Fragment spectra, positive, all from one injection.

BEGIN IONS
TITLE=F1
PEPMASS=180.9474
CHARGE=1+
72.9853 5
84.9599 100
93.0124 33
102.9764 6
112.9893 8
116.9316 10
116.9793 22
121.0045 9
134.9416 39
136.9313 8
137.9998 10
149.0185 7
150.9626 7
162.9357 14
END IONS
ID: Likely inorganic or metal-containing ion. Elutes at 4.1 min.

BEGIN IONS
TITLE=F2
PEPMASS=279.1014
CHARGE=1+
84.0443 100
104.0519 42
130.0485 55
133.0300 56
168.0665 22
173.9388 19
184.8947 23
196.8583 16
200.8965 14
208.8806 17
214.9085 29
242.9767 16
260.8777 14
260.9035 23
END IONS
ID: [M+H]+ of C10H18N2O5S; best candidate, uncertain: gamma-Glutamylmethionine, CSCCC(NC(=O)CCC(N)C(=O)O)C(=O)O. Elutes at 4.1 min.

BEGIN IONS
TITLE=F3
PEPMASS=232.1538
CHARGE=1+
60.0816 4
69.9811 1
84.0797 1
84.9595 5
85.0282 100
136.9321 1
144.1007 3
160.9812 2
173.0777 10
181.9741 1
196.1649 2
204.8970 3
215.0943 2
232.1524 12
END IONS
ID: The ion is C11H22NO4+. This scan alone may not settle the call. Elutes at 4.1 min.
Fragment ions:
- 232.1524 = C11H22NO4+ (precursor)
- 85.0282 = C4H5O2+

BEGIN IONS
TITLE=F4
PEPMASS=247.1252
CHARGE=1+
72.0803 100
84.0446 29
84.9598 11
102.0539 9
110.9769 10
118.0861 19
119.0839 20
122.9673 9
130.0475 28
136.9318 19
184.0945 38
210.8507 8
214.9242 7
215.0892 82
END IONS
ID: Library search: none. Formula: undetermined. Elutes at 4.1 min.

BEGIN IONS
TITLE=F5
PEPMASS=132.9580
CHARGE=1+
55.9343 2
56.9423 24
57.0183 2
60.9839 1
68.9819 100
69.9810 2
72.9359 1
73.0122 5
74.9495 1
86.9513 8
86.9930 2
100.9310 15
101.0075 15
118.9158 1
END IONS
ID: Likely inorganic or metal-containing ion. Elutes at 4.1 min.

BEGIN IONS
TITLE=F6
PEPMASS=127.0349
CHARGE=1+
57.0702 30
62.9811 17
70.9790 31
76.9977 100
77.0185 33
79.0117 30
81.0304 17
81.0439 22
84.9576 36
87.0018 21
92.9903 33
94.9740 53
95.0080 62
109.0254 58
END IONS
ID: Probably not a sample metabolite as such: magnesium adduct ion, MgC3H7N2O2+. This scan alone may not settle the call. Elutes at 4.1 min.

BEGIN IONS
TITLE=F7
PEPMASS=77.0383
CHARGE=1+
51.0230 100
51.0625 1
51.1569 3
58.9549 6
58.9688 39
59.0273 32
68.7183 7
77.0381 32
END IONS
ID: Best ion formula, uncertain: C6H5+. This scan alone may not settle the call. Elutes at 4.2 min.
Fragment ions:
- 77.0381 = C6H5+ (precursor)
- 51.0230 = C4H3+

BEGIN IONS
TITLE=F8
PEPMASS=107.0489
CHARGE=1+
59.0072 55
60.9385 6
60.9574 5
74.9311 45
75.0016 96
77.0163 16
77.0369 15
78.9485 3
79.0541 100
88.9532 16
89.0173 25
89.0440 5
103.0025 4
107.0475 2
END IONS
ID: Best ion formula, uncertain: C7H7O+. Much of the strong signal is not assigned to this ion. Elutes at 4.2 min.

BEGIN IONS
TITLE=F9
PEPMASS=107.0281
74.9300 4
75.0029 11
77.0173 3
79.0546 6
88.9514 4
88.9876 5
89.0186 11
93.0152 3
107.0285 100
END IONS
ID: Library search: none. Formula: undetermined. Mass differences fit CH2O to 77.0173, CH4O to 75.0029. Elutes at 4.2 min.

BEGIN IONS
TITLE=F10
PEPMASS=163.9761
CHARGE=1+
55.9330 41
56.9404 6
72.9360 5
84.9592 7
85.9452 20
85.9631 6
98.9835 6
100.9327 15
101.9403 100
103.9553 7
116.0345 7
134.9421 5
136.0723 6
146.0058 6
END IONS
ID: Likely inorganic or metal-containing ion. Elutes at 4.2 min.

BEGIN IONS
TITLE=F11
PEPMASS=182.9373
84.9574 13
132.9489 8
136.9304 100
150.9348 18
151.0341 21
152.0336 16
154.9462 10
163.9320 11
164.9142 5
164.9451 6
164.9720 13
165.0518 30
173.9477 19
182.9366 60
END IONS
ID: Best ion formula, uncertain: C5H2ClNaO2P+. This scan alone may not settle the call. Elutes at 4.3 min.

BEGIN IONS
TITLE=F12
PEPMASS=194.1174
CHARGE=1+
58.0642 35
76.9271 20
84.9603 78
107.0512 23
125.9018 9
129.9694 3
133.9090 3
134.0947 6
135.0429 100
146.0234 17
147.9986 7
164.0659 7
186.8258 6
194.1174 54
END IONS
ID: The ion is C11H16NO2+. Elutes at 4.3 min.

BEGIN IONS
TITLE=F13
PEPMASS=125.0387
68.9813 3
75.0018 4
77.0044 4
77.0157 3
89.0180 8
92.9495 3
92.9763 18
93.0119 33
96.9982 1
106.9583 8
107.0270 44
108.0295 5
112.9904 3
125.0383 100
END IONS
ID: Probably not a sample metabolite as such: aluminium adduct ion, AlC2H10O4+. Elutes at 4.3 min.

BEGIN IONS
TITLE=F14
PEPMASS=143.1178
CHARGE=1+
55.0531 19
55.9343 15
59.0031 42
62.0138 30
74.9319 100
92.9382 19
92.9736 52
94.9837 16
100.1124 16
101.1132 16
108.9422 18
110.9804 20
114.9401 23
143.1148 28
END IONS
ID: Best ion formula, uncertain: C7H15N2O+. This scan alone may not settle the call. Much of the strong signal is not assigned to this ion. Elutes at 4.3 min.

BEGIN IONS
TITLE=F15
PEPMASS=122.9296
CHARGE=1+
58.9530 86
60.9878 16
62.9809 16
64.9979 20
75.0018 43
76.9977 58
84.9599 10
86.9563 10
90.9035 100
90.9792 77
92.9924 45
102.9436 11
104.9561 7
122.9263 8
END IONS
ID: Likely inorganic or metal-containing ion. Elutes at 4.4 min.

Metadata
Sample origin: Mus musculus
Mass spectrometer: 6545 Q-TOF LC/MS
Preparation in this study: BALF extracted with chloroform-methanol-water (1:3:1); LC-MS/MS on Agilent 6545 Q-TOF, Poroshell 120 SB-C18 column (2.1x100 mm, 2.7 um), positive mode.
Sample metadata: health: ARDS model; latitude and longitude as deposited: 40.00 N, 83.02 W; material: bronchoalveolar lavage fluid; treatment: LPS ARDS plus IL10 engineered EVs; extract: chloroform-methanol-water (1:3:1)
Data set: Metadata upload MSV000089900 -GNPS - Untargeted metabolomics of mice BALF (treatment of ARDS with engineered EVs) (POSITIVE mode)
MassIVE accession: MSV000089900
